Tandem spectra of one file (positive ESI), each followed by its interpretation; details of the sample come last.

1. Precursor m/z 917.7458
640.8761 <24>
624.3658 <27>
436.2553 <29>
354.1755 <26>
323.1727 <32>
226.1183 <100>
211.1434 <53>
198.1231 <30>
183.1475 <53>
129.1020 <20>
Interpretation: No confident match or formula. Elutes at 308 s.

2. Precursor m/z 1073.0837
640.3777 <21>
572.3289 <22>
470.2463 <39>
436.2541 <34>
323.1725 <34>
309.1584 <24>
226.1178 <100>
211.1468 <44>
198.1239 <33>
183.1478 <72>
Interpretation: No confident match or formula. Elutes at 309 s.

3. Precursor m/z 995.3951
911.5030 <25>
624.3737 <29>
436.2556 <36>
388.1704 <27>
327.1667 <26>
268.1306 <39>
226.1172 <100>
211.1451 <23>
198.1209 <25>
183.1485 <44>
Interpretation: Unknown. Elutes at 313 s.

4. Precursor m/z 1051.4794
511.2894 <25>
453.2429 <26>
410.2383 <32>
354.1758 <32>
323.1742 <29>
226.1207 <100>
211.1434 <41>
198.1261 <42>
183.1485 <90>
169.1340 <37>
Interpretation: Small ions: 169.1340 C9H17N2O+. Elutes at 322 s.

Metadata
Sample origin: Homo sapiens
Acquired on: maXis
Extract: methanol-water (4:1)
Clinical group: healthy
Method: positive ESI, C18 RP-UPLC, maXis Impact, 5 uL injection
Material: breast milk
Keywords: breast milk, GNPS, SEED CMI
